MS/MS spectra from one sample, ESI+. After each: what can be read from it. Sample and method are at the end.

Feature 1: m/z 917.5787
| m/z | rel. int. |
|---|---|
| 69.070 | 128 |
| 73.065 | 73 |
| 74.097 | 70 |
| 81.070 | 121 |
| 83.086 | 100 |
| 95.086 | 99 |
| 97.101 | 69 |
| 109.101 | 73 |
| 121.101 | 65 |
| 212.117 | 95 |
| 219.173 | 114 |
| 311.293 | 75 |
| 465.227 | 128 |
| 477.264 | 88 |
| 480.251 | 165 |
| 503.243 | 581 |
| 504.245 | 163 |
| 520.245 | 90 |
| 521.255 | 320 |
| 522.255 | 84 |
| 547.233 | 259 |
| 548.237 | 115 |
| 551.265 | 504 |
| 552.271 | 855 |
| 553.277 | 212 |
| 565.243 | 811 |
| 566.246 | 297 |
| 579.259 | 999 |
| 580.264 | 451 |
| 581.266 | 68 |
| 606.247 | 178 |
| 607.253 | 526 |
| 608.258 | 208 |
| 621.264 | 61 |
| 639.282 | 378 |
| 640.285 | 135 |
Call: By mass alone: 121.101 C9H13+, 109.101 C8H13+, 97.101 C7H13+, 95.086 C7H11+, 83.086 C6H11+, 81.070 C6H9+, 74.097 C4H12N+, 73.065 C4H9O+, 69.070 C5H9+. No confident formula. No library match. RT 64.9 min.

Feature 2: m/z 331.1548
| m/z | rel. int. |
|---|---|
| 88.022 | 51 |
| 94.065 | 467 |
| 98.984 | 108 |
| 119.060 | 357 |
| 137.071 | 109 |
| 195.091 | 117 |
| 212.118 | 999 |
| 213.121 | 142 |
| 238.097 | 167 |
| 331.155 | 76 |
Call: Best ion formula, uncertain: C20H19N4O+. Likely class: Benzene and substituted derivatives. RT 64.9 min.
Peak formulas, by exact mass: 94.065 C6H8N+; 119.060 C7H7N2+; 137.071 C7H9N2O+; 195.091 C13H11N2+; 212.118 C13H14N3+; 238.097 C14H12N3O+; 331.155 C20H19N4O+ (precursor)
Candidates for C20H18N4O [M+H]+, with the chance of each: 1-(N,N'-diphenylcarbamimidoyl)-3-phenylurea, O=C(NC(=Nc1ccccc1)Nc1ccccc1)Nc1ccccc1, p=0.34; not listed, p=0.66

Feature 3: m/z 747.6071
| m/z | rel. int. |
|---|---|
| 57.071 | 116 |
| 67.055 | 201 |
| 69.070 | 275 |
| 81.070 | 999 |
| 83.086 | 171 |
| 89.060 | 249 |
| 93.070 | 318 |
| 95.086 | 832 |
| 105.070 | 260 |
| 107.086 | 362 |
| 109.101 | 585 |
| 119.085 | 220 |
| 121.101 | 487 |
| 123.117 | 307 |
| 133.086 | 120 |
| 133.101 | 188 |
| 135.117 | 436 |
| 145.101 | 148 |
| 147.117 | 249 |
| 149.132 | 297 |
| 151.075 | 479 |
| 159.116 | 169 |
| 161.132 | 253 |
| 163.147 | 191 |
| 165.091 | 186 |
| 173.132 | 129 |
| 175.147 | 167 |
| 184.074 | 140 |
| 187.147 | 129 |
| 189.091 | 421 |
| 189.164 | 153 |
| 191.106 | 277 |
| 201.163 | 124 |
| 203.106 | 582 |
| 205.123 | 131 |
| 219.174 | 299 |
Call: By mass alone: 161.132 C12H17+, 147.117 C11H15+, 135.117 C10H15+, 133.101 C10H13+, 133.086 C6H13O3+, 123.117 C9H15+, 121.101 C9H13+, 119.085 C9H11+, 109.101 C8H13+, 107.086 C8H11+, 105.070 C8H9+, 95.086 C7H11+, 93.070 C7H9+, 89.060 C4H9O2+, 81.070 C6H9+, 69.070 C5H9+, 67.055 C5H7+. Often a marker: 89.060 (polyethylene glycol unit); isomers are possible. No confident formula. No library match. RT 64.9 min.

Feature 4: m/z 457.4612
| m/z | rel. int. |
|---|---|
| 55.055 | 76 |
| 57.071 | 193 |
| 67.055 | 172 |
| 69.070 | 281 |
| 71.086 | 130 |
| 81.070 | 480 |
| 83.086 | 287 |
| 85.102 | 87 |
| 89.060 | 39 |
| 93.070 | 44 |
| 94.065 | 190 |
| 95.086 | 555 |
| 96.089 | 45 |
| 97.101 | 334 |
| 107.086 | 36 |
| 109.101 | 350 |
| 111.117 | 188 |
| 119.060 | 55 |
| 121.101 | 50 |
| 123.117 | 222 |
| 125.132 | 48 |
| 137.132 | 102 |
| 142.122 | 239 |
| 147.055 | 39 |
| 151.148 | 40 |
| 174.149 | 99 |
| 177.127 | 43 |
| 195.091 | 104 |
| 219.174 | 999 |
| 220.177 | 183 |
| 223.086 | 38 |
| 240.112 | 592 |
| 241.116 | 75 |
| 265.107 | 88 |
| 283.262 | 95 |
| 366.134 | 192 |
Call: Likely formula C29H60O3 ([M+H]+, ion C29H61O3+). RT 64.9 min.
Peak formulas, by exact mass: 55.055 C4H7+; 57.071 C4H9+; 67.055 C5H7+; 69.070 C5H9+; 71.086 C5H11+; 81.070 C6H9+; 83.086 C6H11+; 85.102 C6H13+; 93.070 C7H9+; 95.086 C7H11+; 97.101 C7H13+; 109.101 C8H13+; 111.117 C8H15+; 121.101 C9H13+; 123.117 C9H15+; 125.132 C9H17+; 137.132 C10H17+; 151.148 C11H19+

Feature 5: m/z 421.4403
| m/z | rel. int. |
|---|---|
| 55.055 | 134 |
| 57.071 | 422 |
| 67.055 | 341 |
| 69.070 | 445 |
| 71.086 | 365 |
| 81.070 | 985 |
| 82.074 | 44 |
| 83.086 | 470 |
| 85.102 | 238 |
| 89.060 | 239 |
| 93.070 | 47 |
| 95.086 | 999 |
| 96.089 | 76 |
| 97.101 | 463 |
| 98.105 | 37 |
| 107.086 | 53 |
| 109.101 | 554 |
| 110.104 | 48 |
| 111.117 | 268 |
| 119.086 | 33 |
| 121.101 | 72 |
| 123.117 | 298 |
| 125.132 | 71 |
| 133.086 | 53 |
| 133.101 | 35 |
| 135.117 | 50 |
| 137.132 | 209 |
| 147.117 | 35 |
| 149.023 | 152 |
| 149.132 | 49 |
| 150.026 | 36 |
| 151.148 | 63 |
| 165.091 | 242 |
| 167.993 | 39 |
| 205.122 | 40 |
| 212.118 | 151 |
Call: Best ion formula, uncertain: C29H57O+. Another ion of the same compound would help confirm this. RT 64.9 min.
Peak formulas, by exact mass: 55.055 C4H7+; 57.071 C4H9+; 67.055 C5H7+; 69.070 C5H9+; 71.086 C5H11+; 81.070 C6H9+; 83.086 C6H11+; 85.102 C6H13+; 93.070 C7H9+; 95.086 C7H11+; 97.101 C7H13+; 107.086 C8H11+; 109.101 C8H13+; 111.117 C8H15+; 121.101 C9H13+; 123.117 C9H15+; 125.132 C9H17+; 135.117 C10H15+; 137.132 C10H17+; 149.132 C11H17+; 151.148 C11H19+

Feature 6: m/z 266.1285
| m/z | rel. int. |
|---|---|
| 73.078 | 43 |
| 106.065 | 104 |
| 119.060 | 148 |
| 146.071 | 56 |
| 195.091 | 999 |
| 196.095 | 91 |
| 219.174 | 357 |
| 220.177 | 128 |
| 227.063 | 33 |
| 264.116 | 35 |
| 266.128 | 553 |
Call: Best ion formula, uncertain: C16H16N3O+. RT 64.9 min.
Peak formulas, by exact mass: 106.065 C7H8N+; 119.060 C7H7N2+; 146.071 C8H8N3+; 195.091 C13H11N2+; 266.128 C16H16N3O+ (precursor)
Candidates for C16H15N3O [M+H]+, with the chance of each: 2-anilino-1-phenyl-4,5-dihydropyrimidin-6-one, O=C1CCN=C(Nc2ccccc2)N1c1ccccc1, p=0.37; not listed, p=0.63

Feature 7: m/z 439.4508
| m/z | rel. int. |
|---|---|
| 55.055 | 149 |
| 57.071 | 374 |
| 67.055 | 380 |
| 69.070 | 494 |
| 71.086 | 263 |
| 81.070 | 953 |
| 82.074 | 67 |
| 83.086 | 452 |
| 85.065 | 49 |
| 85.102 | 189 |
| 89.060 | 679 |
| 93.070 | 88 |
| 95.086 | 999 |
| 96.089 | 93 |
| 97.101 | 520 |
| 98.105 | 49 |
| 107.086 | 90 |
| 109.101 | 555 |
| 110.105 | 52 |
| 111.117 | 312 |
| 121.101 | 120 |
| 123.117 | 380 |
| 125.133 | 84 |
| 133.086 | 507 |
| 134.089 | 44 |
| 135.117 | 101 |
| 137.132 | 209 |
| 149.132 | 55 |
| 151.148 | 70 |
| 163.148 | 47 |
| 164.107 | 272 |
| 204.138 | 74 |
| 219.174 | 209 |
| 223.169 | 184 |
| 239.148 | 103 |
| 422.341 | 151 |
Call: Likely formula C29H58O2 ([M+H]+, ion C29H59O2+). RT 64.9 min.
Peak formulas, by exact mass: 55.055 C4H7+; 57.071 C4H9+; 67.055 C5H7+; 69.070 C5H9+; 71.086 C5H11+; 81.070 C6H9+; 83.086 C6H11+; 85.065 C5H9O+; 85.102 C6H13+; 93.070 C7H9+; 95.086 C7H11+; 97.101 C7H13+; 107.086 C8H11+; 109.101 C8H13+; 111.117 C8H15+; 121.101 C9H13+; 123.117 C9H15+; 125.133 C9H17+; 135.117 C10H15+; 137.132 C10H17+; 149.132 C11H17+; 151.148 C11H19+; 163.148 C12H19+

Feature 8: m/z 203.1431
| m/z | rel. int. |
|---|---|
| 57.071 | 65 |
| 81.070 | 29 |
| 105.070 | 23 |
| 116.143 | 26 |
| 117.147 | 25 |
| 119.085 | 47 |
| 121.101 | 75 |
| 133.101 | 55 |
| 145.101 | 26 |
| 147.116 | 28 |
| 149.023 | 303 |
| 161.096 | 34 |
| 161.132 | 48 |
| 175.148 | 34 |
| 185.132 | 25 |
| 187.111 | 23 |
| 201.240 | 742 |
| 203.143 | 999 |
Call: Best ion formula, uncertain: C14H19O+. RT 64.9 min.

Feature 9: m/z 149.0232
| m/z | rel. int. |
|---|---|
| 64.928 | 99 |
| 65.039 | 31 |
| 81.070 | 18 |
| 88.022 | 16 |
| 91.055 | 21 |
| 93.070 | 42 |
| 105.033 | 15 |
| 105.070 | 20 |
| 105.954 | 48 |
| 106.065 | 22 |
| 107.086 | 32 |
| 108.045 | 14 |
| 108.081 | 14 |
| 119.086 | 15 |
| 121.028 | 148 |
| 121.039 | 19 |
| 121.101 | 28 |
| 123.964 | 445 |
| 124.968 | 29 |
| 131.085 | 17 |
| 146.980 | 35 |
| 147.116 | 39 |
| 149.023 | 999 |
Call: Best ion formula, uncertain: C8H5O3+. RT 65.0 min.

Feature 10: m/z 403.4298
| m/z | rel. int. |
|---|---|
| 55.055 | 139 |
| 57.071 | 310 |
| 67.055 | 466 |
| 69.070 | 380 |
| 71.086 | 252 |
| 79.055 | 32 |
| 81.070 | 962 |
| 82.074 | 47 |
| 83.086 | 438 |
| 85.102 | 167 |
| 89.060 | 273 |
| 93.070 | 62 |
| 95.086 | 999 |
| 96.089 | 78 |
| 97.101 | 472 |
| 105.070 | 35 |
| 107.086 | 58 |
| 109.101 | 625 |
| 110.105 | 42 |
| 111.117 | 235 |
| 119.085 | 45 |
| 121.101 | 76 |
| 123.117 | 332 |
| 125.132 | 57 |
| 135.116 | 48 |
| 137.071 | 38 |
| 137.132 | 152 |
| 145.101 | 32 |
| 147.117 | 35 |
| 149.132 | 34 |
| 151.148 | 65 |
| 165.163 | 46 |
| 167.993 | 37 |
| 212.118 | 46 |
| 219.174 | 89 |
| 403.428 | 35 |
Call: Best ion formula, uncertain: C29H55+. RT 65.0 min.
Peak formulas, by exact mass: 55.055 C4H7+; 57.071 C4H9+; 67.055 C5H7+; 69.070 C5H9+; 71.086 C5H11+; 81.070 C6H9+; 83.086 C6H11+; 85.102 C6H13+; 93.070 C7H9+; 95.086 C7H11+; 97.101 C7H13+; 107.086 C8H11+; 109.101 C8H13+; 111.117 C8H15+; 121.101 C9H13+; 123.117 C9H15+; 125.132 C9H17+; 135.116 C10H15+; 137.132 C10H17+; 151.148 C11H19+; 165.163 C12H21+; 403.428 C29H55+ (precursor)

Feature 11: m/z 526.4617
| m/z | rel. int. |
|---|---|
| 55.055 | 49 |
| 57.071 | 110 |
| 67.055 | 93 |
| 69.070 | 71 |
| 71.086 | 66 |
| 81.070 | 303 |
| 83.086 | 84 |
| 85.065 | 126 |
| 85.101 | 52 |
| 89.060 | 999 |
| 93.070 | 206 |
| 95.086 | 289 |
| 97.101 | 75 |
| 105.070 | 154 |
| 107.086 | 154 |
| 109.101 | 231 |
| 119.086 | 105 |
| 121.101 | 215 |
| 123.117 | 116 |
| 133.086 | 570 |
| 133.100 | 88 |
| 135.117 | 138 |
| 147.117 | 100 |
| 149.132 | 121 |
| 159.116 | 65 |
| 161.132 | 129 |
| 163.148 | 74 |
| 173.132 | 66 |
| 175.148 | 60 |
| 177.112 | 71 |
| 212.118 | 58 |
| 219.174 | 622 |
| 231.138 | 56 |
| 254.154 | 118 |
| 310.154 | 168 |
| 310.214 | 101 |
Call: By mass alone: 173.132 C13H17+, 163.148 C12H19+, 149.132 C11H17+, 147.117 C11H15+, 135.117 C10H15+, 133.086 C6H13O3+, 123.117 C9H15+, 121.101 C9H13+, 119.086 C9H11+, 109.101 C8H13+, 107.086 C8H11+, 105.070 C8H9+, 97.101 C7H13+, 95.086 C7H11+, 93.070 C7H9+, 89.060 C4H9O2+, 85.101 C6H13+, 85.065 C5H9O+, 83.086 C6H11+, 81.070 C6H9+, 71.086 C5H11+, 69.070 C5H9+, 67.055 C5H7+. Often a marker: 133.086 (polyethylene glycol unit), 89.060 (polyethylene glycol unit); isomers are possible. No confident formula. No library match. RT 65.0 min.

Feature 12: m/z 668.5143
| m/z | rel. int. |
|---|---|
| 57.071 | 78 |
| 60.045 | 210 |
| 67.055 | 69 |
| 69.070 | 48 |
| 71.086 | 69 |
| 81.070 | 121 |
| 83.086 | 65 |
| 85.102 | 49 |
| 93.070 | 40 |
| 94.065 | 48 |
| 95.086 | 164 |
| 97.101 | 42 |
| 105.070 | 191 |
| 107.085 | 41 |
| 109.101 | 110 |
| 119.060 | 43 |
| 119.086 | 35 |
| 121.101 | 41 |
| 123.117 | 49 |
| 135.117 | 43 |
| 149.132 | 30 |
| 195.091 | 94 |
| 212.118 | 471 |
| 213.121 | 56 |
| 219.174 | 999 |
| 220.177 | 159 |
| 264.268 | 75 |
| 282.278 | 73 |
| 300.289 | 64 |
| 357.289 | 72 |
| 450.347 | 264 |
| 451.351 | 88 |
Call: By mass alone: 109.101 C8H13+, 105.070 C8H9+, 95.086 C7H11+, 83.086 C6H11+, 81.070 C6H9+, 71.086 C5H11+. No confident formula. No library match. RT 65.0 min.

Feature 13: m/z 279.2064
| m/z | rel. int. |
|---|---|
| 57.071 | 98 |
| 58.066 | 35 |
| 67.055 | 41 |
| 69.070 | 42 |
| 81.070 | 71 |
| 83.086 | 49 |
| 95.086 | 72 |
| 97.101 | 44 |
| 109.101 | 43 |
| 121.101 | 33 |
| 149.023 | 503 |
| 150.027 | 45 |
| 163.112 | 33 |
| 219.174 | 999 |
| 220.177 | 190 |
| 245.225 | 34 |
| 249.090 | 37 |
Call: Best ion formula, uncertain: C16H27N2O2+. RT 65.0 min.
Peak formulas, by exact mass: 57.071 C4H9+; 67.055 C5H7+; 69.070 C5H9+; 81.070 C6H9+; 83.086 C6H11+; 95.086 C7H11+; 97.101 C7H13+; 109.101 C8H13+; 219.174 C15H23O+
Candidates for C16H26N2O2 [M+H]+, with the chance of each: (3,5-ditert-butyl-4-hydroxyphenyl)methylurea, CC(C)(C)c1cc(CNC(N)=O)cc(C(C)(C)C)c1O, p=0.13; CN(Cc1cc(C(C)(C)C)c(O)c(C(C)(C)C)c1)N=O (in silico), p=0.09; not listed, p=0.78

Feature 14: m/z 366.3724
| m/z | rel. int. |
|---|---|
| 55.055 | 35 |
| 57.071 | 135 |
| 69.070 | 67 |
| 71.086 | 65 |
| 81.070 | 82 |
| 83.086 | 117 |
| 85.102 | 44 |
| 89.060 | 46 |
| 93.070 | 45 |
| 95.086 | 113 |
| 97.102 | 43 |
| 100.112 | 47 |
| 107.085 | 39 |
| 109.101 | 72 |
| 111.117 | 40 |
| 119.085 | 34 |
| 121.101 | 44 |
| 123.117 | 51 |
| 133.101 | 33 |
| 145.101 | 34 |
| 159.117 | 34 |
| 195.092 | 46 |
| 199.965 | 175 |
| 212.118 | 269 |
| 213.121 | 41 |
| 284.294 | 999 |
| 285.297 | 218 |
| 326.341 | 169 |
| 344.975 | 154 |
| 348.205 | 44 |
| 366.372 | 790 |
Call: Best ion formula, uncertain: C24H48NO+. RT 65.0 min.

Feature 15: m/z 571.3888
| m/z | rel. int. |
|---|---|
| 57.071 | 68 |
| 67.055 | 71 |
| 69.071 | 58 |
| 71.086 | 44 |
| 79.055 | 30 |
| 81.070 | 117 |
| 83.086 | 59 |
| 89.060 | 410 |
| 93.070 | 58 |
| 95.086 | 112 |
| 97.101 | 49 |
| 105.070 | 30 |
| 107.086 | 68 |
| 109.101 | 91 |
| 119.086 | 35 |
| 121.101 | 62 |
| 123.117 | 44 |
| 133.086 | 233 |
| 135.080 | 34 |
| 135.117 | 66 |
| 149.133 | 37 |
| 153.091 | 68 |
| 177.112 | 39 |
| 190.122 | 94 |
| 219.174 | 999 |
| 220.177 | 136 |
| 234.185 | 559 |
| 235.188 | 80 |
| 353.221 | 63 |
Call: By mass alone: 135.117 C10H15+, 133.086 C6H13O3+, 121.101 C9H13+, 109.101 C8H13+, 107.086 C8H11+, 95.086 C7H11+, 93.070 C7H9+, 89.060 C4H9O2+, 83.086 C6H11+, 81.070 C6H9+. Often a marker: 133.086 (polyethylene glycol unit), 89.060 (polyethylene glycol unit); isomers are possible. No confident formula. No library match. RT 65.0 min.

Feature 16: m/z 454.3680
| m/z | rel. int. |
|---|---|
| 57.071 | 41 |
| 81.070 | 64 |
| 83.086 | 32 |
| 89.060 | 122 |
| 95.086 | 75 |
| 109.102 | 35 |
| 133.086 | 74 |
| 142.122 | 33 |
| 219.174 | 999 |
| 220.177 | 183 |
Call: Best ion formula, uncertain: C30H48NO2+. RT 65.0 min.
Peak formulas, by exact mass: 57.071 C4H9+; 81.070 C6H9+; 95.086 C7H11+; 219.174 C15H23O+

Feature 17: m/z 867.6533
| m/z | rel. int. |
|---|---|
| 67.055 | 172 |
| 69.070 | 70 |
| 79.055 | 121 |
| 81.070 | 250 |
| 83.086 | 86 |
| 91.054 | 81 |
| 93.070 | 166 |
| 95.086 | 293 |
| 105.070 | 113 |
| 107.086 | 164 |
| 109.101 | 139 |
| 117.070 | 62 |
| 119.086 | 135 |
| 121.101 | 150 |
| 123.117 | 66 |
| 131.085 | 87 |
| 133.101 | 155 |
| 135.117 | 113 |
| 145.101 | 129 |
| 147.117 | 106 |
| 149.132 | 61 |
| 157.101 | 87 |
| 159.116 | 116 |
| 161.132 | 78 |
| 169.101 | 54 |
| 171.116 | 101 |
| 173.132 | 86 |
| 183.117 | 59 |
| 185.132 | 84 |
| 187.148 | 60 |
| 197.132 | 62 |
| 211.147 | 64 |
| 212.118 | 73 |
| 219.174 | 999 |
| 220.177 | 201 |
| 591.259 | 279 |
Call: By mass alone: 169.101 C13H13+, 147.117 C11H15+, 145.101 C11H13+, 135.117 C10H15+, 133.101 C10H13+, 131.085 C10H11+, 123.117 C9H15+, 121.101 C9H13+, 119.086 C9H11+, 117.070 C9H9+, 109.101 C8H13+, 107.086 C8H11+, 105.070 C8H9+, 95.086 C7H11+, 93.070 C7H9+, 91.054 C7H7+, 83.086 C6H11+, 81.070 C6H9+, 79.055 C6H7+, 69.070 C5H9+. No confident formula. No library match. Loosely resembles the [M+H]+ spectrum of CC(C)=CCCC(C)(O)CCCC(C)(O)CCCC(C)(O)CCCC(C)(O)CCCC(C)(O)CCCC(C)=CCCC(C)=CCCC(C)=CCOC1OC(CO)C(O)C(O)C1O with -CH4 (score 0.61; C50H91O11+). RT 65.0 min.

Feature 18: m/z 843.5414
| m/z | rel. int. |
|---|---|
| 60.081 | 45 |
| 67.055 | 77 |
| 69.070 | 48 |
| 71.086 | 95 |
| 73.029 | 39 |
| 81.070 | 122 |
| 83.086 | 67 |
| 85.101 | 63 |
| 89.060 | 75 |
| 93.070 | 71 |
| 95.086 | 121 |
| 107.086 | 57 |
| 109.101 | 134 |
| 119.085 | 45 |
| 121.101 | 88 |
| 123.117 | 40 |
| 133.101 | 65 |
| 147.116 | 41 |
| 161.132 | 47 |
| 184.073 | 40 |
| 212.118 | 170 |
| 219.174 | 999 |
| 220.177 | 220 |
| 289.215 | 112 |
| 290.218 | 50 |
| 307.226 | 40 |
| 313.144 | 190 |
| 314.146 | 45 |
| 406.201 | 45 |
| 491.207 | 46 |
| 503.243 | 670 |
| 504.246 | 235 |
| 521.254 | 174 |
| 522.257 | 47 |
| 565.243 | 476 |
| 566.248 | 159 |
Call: By mass alone: 133.101 C10H13+, 121.101 C9H13+, 109.101 C8H13+, 107.086 C8H11+, 95.086 C7H11+, 93.070 C7H9+, 89.060 C4H9O2+, 85.101 C6H13+, 83.086 C6H11+, 81.070 C6H9+, 67.055 C5H7+. No confident formula. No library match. RT 65.0 min.

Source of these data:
Source: Nelumbo nucifera
Acquired on: Q Exactive
Study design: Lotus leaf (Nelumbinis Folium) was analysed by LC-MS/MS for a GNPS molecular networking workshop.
Method: Q Exactive
Material: leaf
Dataset: Workshop molecular network
Accession: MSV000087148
